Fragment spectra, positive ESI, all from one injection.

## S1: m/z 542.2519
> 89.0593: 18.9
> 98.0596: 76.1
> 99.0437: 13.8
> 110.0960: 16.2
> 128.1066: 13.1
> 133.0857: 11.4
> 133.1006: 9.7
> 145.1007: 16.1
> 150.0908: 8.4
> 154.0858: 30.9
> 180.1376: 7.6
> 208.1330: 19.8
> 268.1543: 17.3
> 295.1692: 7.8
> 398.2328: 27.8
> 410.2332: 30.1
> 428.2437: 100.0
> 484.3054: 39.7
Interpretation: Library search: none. No formula scored well. By mass alone: 145.1007 C11H13+, 133.1006 C10H13+, 133.0857 C6H13O3+, 110.0960 C7H12N+, 89.0593 C4H9O2+. Often a marker: 89.0593 (polyethylene glycol unit); isomers are possible. Observed at 571 s.

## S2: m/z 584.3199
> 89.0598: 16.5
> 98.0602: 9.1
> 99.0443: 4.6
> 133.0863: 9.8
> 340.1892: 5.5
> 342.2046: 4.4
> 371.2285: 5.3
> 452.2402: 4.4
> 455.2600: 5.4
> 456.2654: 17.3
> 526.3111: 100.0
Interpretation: Ion formula probably C31H47NNaO8+. Observed at 588 s.

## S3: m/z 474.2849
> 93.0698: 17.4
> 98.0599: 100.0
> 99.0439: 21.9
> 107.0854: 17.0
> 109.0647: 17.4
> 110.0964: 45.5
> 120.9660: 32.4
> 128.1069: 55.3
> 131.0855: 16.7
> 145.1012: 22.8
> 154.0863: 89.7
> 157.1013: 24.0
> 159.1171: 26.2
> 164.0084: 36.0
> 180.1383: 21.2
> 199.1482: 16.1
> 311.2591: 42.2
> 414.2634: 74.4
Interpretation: [M+H-H2O]+ of C27H41NO7; a weak lead is CC(=O)OC(C)C=CC(=O)NC1CC(C)C(CC=C(C)C=CC2OC(C)CC3(CO3)C2O)OC1C or something close to it. Observed at 574 s.
Candidates, with the chance of each: 0.11 CC(=O)OC(C)C=CC(=O)NC1CC(C)C(CC=C(C)C=CC2OC(C)CC3(CO3)C2O)OC1C as [M+H-H2O]+ | 0.04 CC(=O)OC(C)C=CC(=O)NC1CC(C)C(CC=C(C)C=CC2CC3(CO3)CC(C)(O)O2)OC1C as [M+H-H2O]+ | 0.03 CC(=O)OC(C)C=CC(=O)NC1CC(C)C(CC=C(C)C=CC2CC3(C=C(C)O2)CO3)OC1C as [M+H]+ (in silico) | 0.82 other
Annotated peaks: 93.0698 = C7H9+ | 98.0599 = C5H8NO+ | 99.0439 = C5H7O2+ | 107.0854 = C8H11+ | 109.0647 = C7H9O+ | 110.0964 = C7H12N+ | 128.1069 = C7H14NO+ | 131.0855 = C10H11+ | 145.1012 = C11H13+ | 154.0863 = C8H12NO2+ | 157.1013 = C12H13+ | 159.1171 = C12H15+ | 180.1383 = C11H18NO+ | 199.1482 = C15H19+ | 311.2591 = C19H35O3+ | 414.2634 = C25H36NO4+ loss of C2H4O2

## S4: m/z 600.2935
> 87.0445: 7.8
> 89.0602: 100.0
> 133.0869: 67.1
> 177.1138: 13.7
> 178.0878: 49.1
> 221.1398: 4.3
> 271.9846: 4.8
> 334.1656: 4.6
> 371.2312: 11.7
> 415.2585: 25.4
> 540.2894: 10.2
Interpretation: Ion formula probably C31H47KNO8+. This ion alone may not settle the call. Observed at 572 s.

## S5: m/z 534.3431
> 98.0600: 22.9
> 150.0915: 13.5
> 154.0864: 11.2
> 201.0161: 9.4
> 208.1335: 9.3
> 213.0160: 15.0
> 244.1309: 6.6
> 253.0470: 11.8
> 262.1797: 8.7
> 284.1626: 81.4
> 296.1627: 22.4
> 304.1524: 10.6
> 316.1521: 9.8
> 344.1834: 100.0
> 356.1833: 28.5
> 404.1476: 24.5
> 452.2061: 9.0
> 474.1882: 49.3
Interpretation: C30H48NO7+; most likely C30H47NO7 as [M+H]+. No structure assigned. A better scan would help confirm this. Observed at 566 s.
Annotated peaks: 98.0600 = C5H8NO+ | 150.0915 = C9H12NO+ | 154.0864 = C8H12NO2+ | 208.1335 = C12H18NO2+ | 262.1797 = C16H24NO2+ | 284.1626 = C15H24O5+• | 296.1627 = C16H24O5+• | 344.1834 = C17H28O7+• | 356.1833 = C18H28O7+•

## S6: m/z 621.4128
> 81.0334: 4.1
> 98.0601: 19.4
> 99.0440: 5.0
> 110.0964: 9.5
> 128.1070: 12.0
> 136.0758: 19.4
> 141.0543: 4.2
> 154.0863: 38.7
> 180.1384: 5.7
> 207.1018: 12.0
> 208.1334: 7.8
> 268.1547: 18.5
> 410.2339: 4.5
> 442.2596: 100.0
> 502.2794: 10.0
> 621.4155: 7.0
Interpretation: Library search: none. No formula scored well. By mass alone: 154.0863 C8H12NO2+, 136.0758 C8H10NO+, 128.1070 C7H14NO+, 110.0964 C7H12N+, 99.0440 C5H7O2+, 98.0601 C5H8NO+. Often a marker: 136.0758 (tyrosine immonium); isomers are possible. Observed at 603 s.

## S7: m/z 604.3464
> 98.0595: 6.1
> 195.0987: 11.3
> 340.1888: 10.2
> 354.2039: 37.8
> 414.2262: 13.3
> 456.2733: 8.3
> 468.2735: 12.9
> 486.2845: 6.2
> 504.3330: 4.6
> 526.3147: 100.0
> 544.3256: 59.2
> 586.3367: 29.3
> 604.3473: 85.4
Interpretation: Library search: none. Ranked ion formulas (unconfirmed): C31H51NNaO9+, score 0.80. The first would be C31H51NO9 as [M+Na]+. Under C31H51NNaO9+: assigned ions: 586.3367 C31H49NNaO8+, 504.3330 C29H46NO6+, 456.2733 C25H39NNaO5+, 414.2262 C22H33NNaO5+, 354.2039 C20H29NNaO3+, 340.1888 C19H27NNaO3+, 195.0987 C9H16NaO3+, 98.0595 C5H8NO+. Mass differences fit H2O to 586.3367, C2H4O2 to 544.3256. Observed at 568 s.

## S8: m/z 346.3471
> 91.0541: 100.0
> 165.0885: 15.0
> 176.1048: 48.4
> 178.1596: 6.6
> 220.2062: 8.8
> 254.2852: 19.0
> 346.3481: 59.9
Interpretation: Composition C24H44N+; not identified further. Class: Benzene and substituted derivatives. A better scan would help confirm this. Observed at 596 s.
Candidates, with the chance of each: 0.30 benzyl-dimethyl-pentadecylazanium, CCCCCCCCCCCCCCC[N+](C)(C)Cc1ccccc1 as [M]+ | 0.12 benzyl-bis(2-ethylhexyl)-methylazanium, CCCCC(CC)C[N+](C)(Cc1ccccc1)CC(CC)CCCC as [M]+ | 0.07 N-benzyl-N-methylhexadecan-1-amine, CCCCCCCCCCCCCCCCN(C)Cc1ccccc1 as [M+H]+ | 0.07 N-benzylheptadecan-1-amine, CCCCCCCCCCCCCCCCCNCc1ccccc1 as [M+H]+ | 0.05 benzyl-methyl-dioctylazanium, CCCCCCCC[N+](C)(CCCCCCCC)Cc1ccccc1 as [M]+ | 0.39 other
Annotated peaks: 91.0541 = C7H7+ | 178.1596 = C12H20N+ | 220.2062 = C15H26N+ | 254.2852 = C17H36N+ loss of C7H8 | 346.3481 = precursor

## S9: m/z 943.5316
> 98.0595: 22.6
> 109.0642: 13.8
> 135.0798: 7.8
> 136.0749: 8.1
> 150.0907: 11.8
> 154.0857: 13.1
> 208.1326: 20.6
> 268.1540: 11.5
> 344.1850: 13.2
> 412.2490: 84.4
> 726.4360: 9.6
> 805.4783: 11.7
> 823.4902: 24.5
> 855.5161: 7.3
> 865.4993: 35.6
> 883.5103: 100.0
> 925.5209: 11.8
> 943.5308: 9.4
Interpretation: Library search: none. No formula scored well. Mass differences fit H2O to 925.5209, C2H4O2 to 883.5103. Observed at 588 s.

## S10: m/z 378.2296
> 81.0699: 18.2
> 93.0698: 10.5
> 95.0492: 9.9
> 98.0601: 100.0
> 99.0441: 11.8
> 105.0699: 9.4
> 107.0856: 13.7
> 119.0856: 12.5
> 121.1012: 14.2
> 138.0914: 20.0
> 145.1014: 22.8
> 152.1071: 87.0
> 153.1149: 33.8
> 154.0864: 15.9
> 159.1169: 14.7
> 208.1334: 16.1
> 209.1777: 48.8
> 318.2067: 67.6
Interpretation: C21H32NO5+; most likely C21H31NO5 as [M+H]+. No structure assigned. Observed at 573 s.
Candidates for C21H31NO5 [M+H]+, with the chance of each: 0.18 CC(=O)OC(C)C=CC(=O)NC1CC(C)C(CC=C(C)C=CC=O)OC1C (in silico) | 0.82 other
Annotated peaks: 81.0699 = C6H9+ | 93.0698 = C7H9+ | 95.0492 = C6H7O+ | 98.0601 = C5H8NO+ | 99.0441 = C5H7O2+ | 105.0699 = C8H9+ | 107.0856 = C8H11+ | 119.0856 = C9H11+ | 121.1012 = C9H13+ | 138.0914 = C8H12NO+ | 145.1014 = C11H13+ | 152.1071 = C9H14NO+ | 154.0864 = C8H12NO2+ | 159.1169 = C12H15+ | 208.1334 = C12H18NO2+ | 318.2067 = C19H28NO3+ loss of C2H4O2

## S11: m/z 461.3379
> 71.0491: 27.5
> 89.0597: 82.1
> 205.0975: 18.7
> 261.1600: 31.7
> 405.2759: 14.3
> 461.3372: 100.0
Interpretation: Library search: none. Ranked ion formulas (unconfirmed): C27H45N2O4+, score 0.90. The first would be C27H44N2O4 as [M+H]+. Under C27H45N2O4+: assigned ions: 405.2759 C23H37N2O4+, 261.1600 C15H21N2O2+, 205.0975 C11H13N2O2+, 71.0491 C4H7O+. Mass differences fit C4H8 to 405.2759. Observed at 569 s.

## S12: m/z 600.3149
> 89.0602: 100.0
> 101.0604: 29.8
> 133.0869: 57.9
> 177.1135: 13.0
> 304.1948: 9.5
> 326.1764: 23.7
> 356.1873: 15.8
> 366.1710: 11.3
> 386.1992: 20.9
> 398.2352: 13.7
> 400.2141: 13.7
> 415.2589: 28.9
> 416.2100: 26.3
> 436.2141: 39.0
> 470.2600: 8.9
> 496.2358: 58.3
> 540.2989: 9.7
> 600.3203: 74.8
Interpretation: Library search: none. No formula scored well. By mass alone: 101.0604 C5H9O2+, 89.0602 C4H9O2+. Often a marker: 89.0602 (polyethylene glycol unit); isomers are possible. Observed at 566 s.

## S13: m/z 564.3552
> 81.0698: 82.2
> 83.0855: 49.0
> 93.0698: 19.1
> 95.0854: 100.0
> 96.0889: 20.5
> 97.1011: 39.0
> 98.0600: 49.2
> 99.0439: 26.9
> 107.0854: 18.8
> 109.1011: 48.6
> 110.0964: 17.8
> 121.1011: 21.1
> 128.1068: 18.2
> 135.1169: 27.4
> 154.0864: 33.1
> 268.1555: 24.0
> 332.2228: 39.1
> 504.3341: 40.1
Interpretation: Ion formula probably C31H50NO8+. Observed at 570 s.
Annotated peaks: 81.0698 = C6H9+ | 83.0855 = C6H11+ | 93.0698 = C7H9+ | 95.0854 = C7H11+ | 97.1011 = C7H13+ | 98.0600 = C5H8NO+ | 99.0439 = C5H7O2+ | 107.0854 = C8H11+ | 109.1011 = C8H13+ | 110.0964 = C7H12N+ | 121.1011 = C9H13+ | 128.1068 = C7H14NO+ | 135.1169 = C10H15+ | 154.0864 = C8H12NO2+ | 268.1555 = C14H22NO4+ | 332.2228 = C20H30NO3+ | 504.3341 = C29H46NO6+ loss of C2H4O2

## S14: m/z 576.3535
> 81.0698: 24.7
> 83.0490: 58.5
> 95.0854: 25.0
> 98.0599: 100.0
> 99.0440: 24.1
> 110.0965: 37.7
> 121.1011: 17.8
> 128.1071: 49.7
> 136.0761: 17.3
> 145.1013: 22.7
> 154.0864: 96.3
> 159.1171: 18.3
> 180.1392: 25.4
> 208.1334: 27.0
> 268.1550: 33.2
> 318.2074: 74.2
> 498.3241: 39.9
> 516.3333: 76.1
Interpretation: C32H50NO8+; most likely C32H49NO8 as [M+H]+. No structure assigned. Observed at 602 s.
Candidates for C32H49NO8 [M+H]+, with the chance of each: 0.18 CC(=O)OC(C)C=CC(=O)NC1CC(C)C(CC=C(C)C=CC2OC(CC(=O)C(C)(C)C)CC3(CO3)C2O)OC1C | 0.09 CCCCC(=O)CC1(O)CC2(CO2)CC(C=CC(C)=CCC2OC(C)C(NC(=O)C=CC(C)OC(C)=O)CC2C)O1 | 0.09 CCCCC(=O)CC1CC2(CO2)C(O)C(C=CC(C)=CCC2OC(C)C(NC(=O)C=CC(C)OC(C)=O)CC2C)O1 | 0.64 other
Annotated peaks: 81.0698 = C6H9+ | 83.0490 = C5H7O+ | 95.0854 = C7H11+ | 98.0599 = C5H8NO+ | 99.0440 = C5H7O2+ | 110.0965 = C7H12N+ | 121.1011 = C9H13+ | 128.1071 = C7H14NO+ | 136.0761 = C8H10NO+ | 145.1013 = C11H13+ | 154.0864 = C8H12NO2+ | 159.1171 = C12H15+ | 180.1392 = C11H18NO+ | 208.1334 = C12H18NO2+ | 268.1550 = C14H22NO4+ | 318.2074 = C19H28NO3+ | 516.3333 = C30H46NO6+ loss of C2H4O2

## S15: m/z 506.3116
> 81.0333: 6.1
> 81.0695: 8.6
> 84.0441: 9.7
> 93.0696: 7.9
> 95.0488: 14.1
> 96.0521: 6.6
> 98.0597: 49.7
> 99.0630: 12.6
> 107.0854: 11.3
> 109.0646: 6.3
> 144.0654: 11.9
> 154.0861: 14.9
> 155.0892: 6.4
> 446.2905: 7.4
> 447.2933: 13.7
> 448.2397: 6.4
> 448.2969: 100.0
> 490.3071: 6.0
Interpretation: C28H44NO7+; most likely C28H43NO7 as [M+H]+. No structure assigned. Some main peaks are unassigned, so the spectrum may be mixed. Observed at 566 s.

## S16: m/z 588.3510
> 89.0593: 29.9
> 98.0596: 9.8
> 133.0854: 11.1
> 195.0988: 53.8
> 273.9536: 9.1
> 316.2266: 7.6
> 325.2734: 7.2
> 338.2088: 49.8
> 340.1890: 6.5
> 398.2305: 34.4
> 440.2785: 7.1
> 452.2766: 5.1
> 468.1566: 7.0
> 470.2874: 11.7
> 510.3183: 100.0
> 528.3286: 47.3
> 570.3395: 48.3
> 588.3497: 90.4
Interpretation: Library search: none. Ranked ion formulas (unconfirmed): C31H51NNaO8+, score 0.80. The first would be C31H51NO8 as [M+Na]+. Under C31H51NNaO8+: assigned ions: 570.3395 C31H49NNaO7+, 528.3286 C29H47NNaO6+, 510.3183 C29H45NNaO5+, 470.2874 C26H41NNaO5+, 452.2766 C26H39NNaO4+, 440.2785 C25H39NNaO4+, 398.2305 C22H33NNaO4+, 340.1890 C19H27NNaO3+, 338.2088 C20H29NNaO2+, 325.2734 C20H37O3+, 316.2266 C20H30NO2+, 195.0988 C9H16NaO3+, 98.0596 C5H8NO+. Mass differences fit H2O to 570.3395, C2H4O2 to 528.3286. Observed at 597 s.

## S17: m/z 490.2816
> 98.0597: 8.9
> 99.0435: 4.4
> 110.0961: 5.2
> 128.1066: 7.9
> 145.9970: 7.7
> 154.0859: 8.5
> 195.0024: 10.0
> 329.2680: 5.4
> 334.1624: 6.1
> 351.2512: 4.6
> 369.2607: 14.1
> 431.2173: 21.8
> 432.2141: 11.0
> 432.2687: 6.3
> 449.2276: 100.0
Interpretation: Ion formula probably C27H40NO7+. Some main peaks are unassigned, so the spectrum may be mixed. Observed at 581 s.

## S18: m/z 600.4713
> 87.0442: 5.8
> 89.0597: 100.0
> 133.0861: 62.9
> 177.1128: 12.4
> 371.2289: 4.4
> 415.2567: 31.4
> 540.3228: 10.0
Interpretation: Likely Polidocanol, CCCCCCCCCCCCOCCOCCOCCOCCOCCOCCOCCOCCOCCO or a close isomer (C30H62O10, [M+NH4]+). Class: Organooxygen compounds. Observed at 603 s.
Candidates for C30H62O10 [M+NH4]+, with the chance of each: 0.86 Polidocanol, CCCCCCCCCCCCOCCOCCOCCOCCOCCOCCOCCOCCOCCO | 0.14 other
Annotated peaks: 87.0442 = C4H7O2+ | 89.0597 = C4H9O2+ | 133.0861 = C6H13O3+ | 177.1128 = C8H17O4+ | 371.2289 = C16H35O9+

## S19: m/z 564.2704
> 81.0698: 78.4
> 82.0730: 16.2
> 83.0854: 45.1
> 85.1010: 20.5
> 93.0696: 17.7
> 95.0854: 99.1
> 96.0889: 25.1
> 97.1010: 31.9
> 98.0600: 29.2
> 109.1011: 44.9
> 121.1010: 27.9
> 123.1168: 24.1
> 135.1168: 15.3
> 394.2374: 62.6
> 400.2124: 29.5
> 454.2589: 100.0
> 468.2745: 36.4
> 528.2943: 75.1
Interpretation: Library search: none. No formula scored well. Mass differences fit HCl to 528.2943. By mass alone: 135.1168 C10H15+, 123.1168 C9H15+, 121.1010 C9H13+, 109.1011 C8H13+, 98.0600 C5H8NO+, 97.1010 C7H13+, 95.0854 C7H11+, 93.0696 C7H9+, 85.1010 C6H13+, 83.0854 C6H11+, 81.0698 C6H9+. Observed at 578 s.

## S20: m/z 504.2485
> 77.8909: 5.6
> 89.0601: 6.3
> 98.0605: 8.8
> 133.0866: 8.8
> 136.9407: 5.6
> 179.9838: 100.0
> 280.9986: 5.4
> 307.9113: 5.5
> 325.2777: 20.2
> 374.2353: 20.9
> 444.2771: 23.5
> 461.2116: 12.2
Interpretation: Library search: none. No formula scored well. By mass alone: 133.0866 C6H13O3+, 98.0605 C5H8NO+, 89.0601 C4H9O2+. Observed at 598 s.

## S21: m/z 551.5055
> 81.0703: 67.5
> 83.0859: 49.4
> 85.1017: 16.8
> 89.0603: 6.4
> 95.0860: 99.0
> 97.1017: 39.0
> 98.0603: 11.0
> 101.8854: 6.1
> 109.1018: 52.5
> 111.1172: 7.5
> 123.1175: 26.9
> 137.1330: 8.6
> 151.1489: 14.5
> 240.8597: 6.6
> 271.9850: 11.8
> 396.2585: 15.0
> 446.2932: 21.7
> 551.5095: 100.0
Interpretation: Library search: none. Ranked ion formulas (unconfirmed): C36H63N4+, score 0.11. By mass alone: 137.1330 C10H17+, 123.1175 C9H15+, 111.1172 C8H15+, 109.1018 C8H13+, 98.0603 C5H8NO+, 97.1017 C7H13+, 95.0860 C7H11+, 89.0603 C4H9O2+, 85.1017 C6H13+, 83.0859 C6H11+, 81.0703 C6H9+. Observed at 567 s.

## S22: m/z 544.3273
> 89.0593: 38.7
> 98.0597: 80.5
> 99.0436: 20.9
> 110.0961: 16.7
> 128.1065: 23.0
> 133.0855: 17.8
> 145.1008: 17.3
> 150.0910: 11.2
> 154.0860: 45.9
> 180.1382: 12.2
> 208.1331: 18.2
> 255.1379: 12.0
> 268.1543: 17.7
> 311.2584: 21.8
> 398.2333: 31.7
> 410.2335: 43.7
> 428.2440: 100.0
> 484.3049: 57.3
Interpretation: [M+H-H2O]+ of C31H47NO8; a weak lead is CCCC(=O)CC1CC2(CO2)C(O)C(C=CC(C)=CCC2OC(C)C(NC(=O)C=CC(C)OC(C)=O)CC2C)O1 or something close to it. Observed at 572 s.
Candidates for C31H47NO8 [M+H-H2O]+, with the chance of each: 0.11 CCCC(=O)CC1CC2(CO2)C(O)C(C=CC(C)=CCC2OC(C)C(NC(=O)C=CC(C)OC(C)=O)CC2C)O1 | 0.89 other
Annotated peaks: 98.0597 = C5H8NO+ | 99.0436 = C5H7O2+ | 110.0961 = C7H12N+ | 128.1065 = C7H14NO+ | 145.1008 = C11H13+ | 150.0910 = C9H12NO+ | 154.0860 = C8H12NO2+ | 180.1382 = C11H18NO+ | 208.1331 = C12H18NO2+ | 255.1379 = C17H19O2+ | 268.1543 = C14H22NO4+ | 311.2584 = C19H35O3+ | 398.2333 = C24H32NO4+ | 410.2335 = C25H32NO4+ | 428.2440 = C25H34NO5+ | 484.3049 = C29H42NO5+ loss of C2H4O2

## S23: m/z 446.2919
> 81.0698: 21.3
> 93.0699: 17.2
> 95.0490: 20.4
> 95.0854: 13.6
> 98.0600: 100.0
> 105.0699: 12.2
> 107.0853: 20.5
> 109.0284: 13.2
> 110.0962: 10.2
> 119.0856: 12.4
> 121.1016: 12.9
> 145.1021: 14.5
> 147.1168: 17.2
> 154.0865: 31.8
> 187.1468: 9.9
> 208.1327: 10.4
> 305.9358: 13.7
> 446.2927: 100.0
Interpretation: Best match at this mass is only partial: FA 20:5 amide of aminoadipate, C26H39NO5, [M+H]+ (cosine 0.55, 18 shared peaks). Ranked ion formulas (unconfirmed): C26H40NO5+, score 0.53. Under C26H40NO5+: peaks explained: 208.1327 C12H18NO2+, 154.0865 C8H12NO2+, 147.1168 C11H15+, 145.1021 C11H13+, 121.1016 C9H13+, 119.0856 C9H11+, 110.0962 C7H12N+, 109.0284 C6H5O2+, 107.0853 C8H11+, 105.0699 C8H9+, 98.0600 C5H8NO+, 95.0854 C7H11+, 95.0490 C6H7O+, 93.0699 C7H9+, 81.0698 C6H9+. Observed at 567 s.

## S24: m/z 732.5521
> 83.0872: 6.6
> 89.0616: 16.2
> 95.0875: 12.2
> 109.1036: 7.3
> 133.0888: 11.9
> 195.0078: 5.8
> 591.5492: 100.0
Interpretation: Ion formula probably C36H78NO13+. A better scan would help confirm this. Some main peaks are unassigned, so the spectrum may be mixed. Observed at 592 s.

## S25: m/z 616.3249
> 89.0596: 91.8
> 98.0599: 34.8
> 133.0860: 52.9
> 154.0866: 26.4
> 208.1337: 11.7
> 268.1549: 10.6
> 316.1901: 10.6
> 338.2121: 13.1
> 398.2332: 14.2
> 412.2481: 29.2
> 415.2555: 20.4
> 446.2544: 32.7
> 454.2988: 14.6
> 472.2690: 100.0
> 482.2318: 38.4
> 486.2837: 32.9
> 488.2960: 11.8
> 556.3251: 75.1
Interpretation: Ion formula probably C30H51NO10P+. The call may need more than this one scan. Observed at 571 s.
Annotated peaks: 89.0596 = C4H9O2+ | 98.0599 = C5H8NO+ | 133.0860 = C6H13O3+ | 154.0866 = C8H12NO2+ | 208.1337 = C12H18NO2+ | 268.1549 = C14H22NO4+ | 316.1901 = C19H26NO3+ | 338.2121 = C22H28NO2+ | 446.2544 = C25H36NO6+ | 482.2318 = C24H37NO7P+

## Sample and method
Organism or sample type: Burkholderia
MS platform: Orbitrap ID-X
Medium: M9
Extract: butanol
Method: Orbitrap ID-X LC-MS/MS
Study: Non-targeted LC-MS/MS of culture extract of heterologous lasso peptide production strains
